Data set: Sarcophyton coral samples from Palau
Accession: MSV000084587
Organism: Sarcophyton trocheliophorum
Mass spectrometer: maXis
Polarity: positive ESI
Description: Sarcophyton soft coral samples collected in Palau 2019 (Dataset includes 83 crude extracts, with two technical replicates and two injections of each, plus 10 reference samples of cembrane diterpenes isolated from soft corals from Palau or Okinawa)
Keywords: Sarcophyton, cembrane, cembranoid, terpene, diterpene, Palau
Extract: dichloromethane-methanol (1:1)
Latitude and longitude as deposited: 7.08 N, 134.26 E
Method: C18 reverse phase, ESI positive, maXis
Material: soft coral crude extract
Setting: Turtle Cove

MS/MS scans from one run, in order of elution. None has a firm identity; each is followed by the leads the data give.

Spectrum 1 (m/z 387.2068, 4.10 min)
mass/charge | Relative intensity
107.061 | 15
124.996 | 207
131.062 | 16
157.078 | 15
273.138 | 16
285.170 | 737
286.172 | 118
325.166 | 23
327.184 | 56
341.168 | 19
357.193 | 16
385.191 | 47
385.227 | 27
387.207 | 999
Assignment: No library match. Formula candidates: C17H31N4O4S+, score 0.10.

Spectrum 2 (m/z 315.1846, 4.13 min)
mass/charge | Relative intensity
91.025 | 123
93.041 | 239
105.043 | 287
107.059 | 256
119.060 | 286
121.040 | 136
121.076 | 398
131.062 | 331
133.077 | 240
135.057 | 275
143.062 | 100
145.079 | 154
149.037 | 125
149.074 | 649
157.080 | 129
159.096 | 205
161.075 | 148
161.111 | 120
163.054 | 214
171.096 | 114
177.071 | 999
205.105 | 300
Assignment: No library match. Formula: undetermined. Fragments with one fitting formula: 119.060 C7H7N2+.

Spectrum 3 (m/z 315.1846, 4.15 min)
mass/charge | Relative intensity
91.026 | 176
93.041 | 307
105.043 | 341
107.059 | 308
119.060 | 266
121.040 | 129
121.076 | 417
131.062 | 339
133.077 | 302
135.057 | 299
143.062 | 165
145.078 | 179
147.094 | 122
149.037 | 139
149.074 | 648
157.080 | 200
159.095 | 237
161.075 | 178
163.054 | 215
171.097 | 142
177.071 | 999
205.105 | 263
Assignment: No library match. Formula: undetermined. Fragments with one fitting formula: 119.060 C7H7N2+.

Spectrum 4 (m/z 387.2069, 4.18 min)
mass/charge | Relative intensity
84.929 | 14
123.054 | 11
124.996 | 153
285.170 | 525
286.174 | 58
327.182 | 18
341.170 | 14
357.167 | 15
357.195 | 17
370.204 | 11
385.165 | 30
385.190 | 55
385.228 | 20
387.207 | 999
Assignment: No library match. Formula candidates: C16H37O6P2+, score 0.22.

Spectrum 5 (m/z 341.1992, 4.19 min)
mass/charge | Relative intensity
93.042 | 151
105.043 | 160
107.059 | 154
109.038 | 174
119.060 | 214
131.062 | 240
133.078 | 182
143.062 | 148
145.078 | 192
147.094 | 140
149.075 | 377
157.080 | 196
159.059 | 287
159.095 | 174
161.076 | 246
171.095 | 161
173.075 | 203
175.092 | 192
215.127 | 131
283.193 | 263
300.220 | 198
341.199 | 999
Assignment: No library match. Formula: undetermined. Fragments with one fitting formula: 119.060 C7H7N2+.

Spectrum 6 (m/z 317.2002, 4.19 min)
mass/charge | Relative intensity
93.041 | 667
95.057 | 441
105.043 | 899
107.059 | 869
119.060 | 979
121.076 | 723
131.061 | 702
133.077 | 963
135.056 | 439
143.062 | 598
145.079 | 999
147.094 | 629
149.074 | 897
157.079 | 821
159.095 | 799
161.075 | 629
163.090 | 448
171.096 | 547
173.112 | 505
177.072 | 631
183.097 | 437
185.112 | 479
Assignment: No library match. Formula: undetermined. Fragments with one fitting formula: 119.060 C7H7N2+.

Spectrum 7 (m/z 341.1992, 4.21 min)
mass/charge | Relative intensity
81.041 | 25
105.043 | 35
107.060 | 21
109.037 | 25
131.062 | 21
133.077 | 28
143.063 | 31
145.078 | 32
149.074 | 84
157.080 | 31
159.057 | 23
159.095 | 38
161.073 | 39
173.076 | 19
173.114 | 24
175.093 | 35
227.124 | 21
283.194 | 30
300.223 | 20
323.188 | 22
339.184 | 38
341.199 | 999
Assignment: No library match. Formula: undetermined. Losses from the precursor: H2O to 323.188. Fragments with one fitting formula: 107.060 C6H7N2+.

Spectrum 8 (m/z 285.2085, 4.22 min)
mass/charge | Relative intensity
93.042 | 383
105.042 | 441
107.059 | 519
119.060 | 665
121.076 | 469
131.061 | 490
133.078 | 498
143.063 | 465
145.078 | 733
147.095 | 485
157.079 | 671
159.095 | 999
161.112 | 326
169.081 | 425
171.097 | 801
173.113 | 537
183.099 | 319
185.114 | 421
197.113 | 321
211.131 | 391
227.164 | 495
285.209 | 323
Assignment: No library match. Formula: undetermined. Fragments with one fitting formula: 119.060 C7H7N2+.

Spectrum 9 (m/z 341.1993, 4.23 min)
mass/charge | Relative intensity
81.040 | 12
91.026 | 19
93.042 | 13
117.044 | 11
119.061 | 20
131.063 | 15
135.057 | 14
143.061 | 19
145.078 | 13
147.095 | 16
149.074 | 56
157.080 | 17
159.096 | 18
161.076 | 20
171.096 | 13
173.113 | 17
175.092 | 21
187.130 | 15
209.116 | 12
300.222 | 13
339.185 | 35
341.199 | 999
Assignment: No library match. Formula: undetermined. Fragments with one fitting formula: 119.061 C7H7N2+.

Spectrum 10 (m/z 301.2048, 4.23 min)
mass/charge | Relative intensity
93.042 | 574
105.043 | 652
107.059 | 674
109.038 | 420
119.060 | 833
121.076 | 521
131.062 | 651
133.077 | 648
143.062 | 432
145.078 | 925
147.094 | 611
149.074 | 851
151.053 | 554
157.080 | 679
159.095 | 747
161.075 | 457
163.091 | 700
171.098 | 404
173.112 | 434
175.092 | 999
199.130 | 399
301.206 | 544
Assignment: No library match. Formula: undetermined.

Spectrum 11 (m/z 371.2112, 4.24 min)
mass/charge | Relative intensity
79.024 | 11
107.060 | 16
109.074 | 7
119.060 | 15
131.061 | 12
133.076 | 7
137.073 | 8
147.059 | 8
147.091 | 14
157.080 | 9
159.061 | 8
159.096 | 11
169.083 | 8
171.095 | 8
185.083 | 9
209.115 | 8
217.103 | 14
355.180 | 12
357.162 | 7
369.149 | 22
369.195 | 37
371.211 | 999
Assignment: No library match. Formula: undetermined. Fragments with one fitting formula: 119.060 C7H7N2+.

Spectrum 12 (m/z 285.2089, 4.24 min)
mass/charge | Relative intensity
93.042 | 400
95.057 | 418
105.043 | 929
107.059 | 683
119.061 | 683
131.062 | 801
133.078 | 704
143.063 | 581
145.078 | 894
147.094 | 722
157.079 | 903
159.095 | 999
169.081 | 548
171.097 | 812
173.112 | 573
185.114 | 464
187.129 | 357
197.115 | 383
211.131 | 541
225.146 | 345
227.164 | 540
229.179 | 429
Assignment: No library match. Formula: undetermined. Fragments with one fitting formula: 119.061 C7H7N2+.

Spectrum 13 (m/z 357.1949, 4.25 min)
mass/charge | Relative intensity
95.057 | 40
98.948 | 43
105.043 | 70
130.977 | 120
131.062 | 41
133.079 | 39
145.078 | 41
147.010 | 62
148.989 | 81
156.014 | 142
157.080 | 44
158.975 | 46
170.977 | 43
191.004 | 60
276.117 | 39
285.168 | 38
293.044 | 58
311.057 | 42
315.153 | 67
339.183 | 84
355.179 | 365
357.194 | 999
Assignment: Probably not a sample metabolite as such: iron adduct ion, FeC15H36NO3Na+. This scan alone may not settle the call.

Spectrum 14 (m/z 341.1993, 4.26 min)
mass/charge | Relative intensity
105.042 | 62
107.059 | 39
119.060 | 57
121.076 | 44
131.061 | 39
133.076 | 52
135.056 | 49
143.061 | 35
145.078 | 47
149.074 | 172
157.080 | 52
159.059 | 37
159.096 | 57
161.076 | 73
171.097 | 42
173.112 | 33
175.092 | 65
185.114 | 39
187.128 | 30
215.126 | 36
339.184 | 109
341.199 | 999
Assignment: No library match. Formula: undetermined. Fragments with one fitting formula: 119.060 C7H7N2+.

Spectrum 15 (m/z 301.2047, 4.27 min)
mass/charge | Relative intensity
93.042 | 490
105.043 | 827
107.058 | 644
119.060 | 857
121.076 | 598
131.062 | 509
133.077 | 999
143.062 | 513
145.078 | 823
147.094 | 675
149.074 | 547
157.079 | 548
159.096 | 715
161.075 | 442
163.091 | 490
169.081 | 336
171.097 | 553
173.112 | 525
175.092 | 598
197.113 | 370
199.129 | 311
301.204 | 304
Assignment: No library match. Formula: undetermined.
